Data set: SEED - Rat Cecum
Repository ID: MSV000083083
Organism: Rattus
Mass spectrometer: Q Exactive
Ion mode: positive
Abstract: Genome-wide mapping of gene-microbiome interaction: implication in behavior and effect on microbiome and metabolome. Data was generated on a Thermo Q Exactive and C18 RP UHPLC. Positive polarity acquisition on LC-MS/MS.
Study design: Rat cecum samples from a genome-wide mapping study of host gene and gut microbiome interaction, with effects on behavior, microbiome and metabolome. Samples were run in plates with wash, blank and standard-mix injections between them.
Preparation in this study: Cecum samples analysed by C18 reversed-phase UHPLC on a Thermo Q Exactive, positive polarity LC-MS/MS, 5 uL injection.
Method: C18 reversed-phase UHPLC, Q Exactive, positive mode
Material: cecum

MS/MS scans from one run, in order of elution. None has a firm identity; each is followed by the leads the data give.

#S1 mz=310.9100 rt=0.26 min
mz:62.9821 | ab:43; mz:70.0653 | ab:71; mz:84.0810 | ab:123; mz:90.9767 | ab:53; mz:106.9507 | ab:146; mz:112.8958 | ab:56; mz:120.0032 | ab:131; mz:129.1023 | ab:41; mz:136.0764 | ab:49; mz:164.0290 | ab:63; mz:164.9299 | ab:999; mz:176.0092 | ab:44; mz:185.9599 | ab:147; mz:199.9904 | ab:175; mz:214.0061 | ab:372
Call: Low-mass fragments fit 84.0810 C5H10N+, 70.0653 C4H8N+. No formula scored well. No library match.

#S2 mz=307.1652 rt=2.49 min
mz:122.0965 | ab:352 | ann:C8H12N+; mz:126.0909 | ab:57 | ann:C7H12NO+; mz:150.0549 | ab:78 | ann:C8H8NO2+; mz:164.1071 | ab:87 | ann:C10H14NO+; mz:182.1175 | ab:999 | ann:C10H16NO2+; mz:247.1802 | ab:156; mz:272.1284 | ab:181 | ann:C16H18NO3+; mz:289.1522 | ab:136
Call: [M+NH4]+ of C16H19NO4; best candidate, uncertain: Benzoylecgonine, CN1C2CCC1C(C(=O)O)C(OC(=O)c1ccccc1)C2. Another ion of the same compound would help confirm this.

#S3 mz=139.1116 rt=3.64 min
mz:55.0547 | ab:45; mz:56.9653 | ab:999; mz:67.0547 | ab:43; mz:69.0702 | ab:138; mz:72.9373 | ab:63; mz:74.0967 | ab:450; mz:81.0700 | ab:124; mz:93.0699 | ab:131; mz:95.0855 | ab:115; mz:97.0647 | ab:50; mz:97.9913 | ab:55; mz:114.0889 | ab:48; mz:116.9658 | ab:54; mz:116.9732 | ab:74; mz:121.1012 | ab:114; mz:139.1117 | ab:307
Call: Ion formula C9H15O+; adduct and structure open. Some main peaks are unassigned, so the spectrum may be mixed.

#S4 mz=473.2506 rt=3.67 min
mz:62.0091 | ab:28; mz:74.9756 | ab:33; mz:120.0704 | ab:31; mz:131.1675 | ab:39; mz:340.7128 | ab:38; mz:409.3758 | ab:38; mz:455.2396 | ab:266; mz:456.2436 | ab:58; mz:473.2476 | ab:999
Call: Precursor loses H2O to 455.2396. Tentative formulas, best first: C25H38NaO7+ 0.33; C22H37N2O9+ 0.11. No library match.

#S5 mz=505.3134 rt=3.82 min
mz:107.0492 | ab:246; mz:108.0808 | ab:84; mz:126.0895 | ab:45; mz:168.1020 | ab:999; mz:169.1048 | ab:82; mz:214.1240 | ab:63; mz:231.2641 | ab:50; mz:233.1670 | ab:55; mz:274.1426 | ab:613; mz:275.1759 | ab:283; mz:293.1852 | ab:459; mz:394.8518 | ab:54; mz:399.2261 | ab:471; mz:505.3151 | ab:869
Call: Tentative composition C27H46NaO7+. Another ion of the same compound would help confirm this.

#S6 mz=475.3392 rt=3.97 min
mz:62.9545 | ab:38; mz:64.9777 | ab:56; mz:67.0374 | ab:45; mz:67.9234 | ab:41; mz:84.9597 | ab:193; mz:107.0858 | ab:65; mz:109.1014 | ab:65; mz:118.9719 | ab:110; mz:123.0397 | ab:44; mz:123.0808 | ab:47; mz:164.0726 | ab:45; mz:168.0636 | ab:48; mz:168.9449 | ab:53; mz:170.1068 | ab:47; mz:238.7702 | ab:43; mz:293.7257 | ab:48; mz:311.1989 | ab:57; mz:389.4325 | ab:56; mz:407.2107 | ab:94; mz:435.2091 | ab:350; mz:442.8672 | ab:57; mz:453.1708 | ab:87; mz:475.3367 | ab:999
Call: Low-mass fragments fit 123.0808 C8H11O+, 109.1014 C8H13+, 107.0858 C8H11+. No formula scored well. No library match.

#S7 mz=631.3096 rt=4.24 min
mz:132.0424 | ab:124 | ann:C6H7NNaO+; mz:202.0836 | ab:367 | ann:C10H13NNaO2+; mz:204.0630 | ab:226 | ann:C9H11NNaO3+; mz:205.0718 | ab:102 | ann:C9H9N4O2+; mz:325.1518 | ab:179; mz:329.1469 | ab:999 | ann:C16H22N2NaO4+
Call: Tentative composition C33H44N4NaO7+.
Ranked candidates for C33H44N4O7 [M+Na]+: CCC1=C(C)C(Cc2[nH]c(Cc3[nH]c(CC4NC(=O)C(C)=C4CCO)c(C)c3CCC(=O)O)c(CCC(=O)O)c2C)NC1=O, p=0.25; none of these, p=0.75

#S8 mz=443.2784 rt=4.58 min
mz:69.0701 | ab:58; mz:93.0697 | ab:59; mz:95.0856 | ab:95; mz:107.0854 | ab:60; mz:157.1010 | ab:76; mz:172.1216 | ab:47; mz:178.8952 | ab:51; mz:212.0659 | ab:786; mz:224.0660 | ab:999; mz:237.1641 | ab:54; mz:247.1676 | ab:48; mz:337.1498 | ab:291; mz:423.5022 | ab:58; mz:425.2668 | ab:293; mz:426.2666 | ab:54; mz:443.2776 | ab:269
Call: Precursor loses H2O to 425.2668. Low-mass fragments fit 157.1010 C12H13+, 107.0854 C8H11+, 95.0856 C7H11+, 93.0697 C7H9+, 69.0701 C5H9+. No formula scored well. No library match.

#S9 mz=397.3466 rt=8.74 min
mz:81.0701 | ab:114 | ann:C6H9+; mz:83.0857 | ab:85 | ann:C6H11+; mz:93.0700 | ab:92 | ann:C7H9+; mz:95.0855 | ab:367 | ann:C7H11+; mz:97.0650 | ab:195 | ann:C6H9O+; mz:97.1010 | ab:84 | ann:C7H13+; mz:107.0857 | ab:111 | ann:C8H11+; mz:109.1012 | ab:397 | ann:C8H13+; mz:111.0804 | ab:393 | ann:C7H11O+; mz:111.1168 | ab:62 | ann:C8H15+; mz:119.0856 | ab:412 | ann:C9H11+; mz:121.1013 | ab:88 | ann:C9H13+; mz:123.1167 | ab:107 | ann:C9H15+; mz:133.1013 | ab:127 | ann:C10H13+; mz:135.1167 | ab:265 | ann:C10H15+; mz:137.0961 | ab:389 | ann:C9H13O+; mz:145.1015 | ab:88 | ann:C11H13+; mz:147.1164 | ab:278 | ann:C11H15+; mz:149.0966 | ab:66 | ann:C10H13O+; mz:159.1168 | ab:76 | ann:C12H15+; mz:163.1119 | ab:90 | ann:C11H15O+; mz:171.1170 | ab:307 | ann:C13H15+; mz:173.1325 | ab:104 | ann:C13H17+; mz:225.1632 | ab:65 | ann:C17H21+; mz:289.2536 | ab:226 | ann:C20H33O+; mz:379.3375 | ab:498; mz:380.3378 | ab:64; mz:397.3475 | ab:999 | ann:C28H45O+ precursor
Call: Ion formula C28H45O+; adduct and structure open.
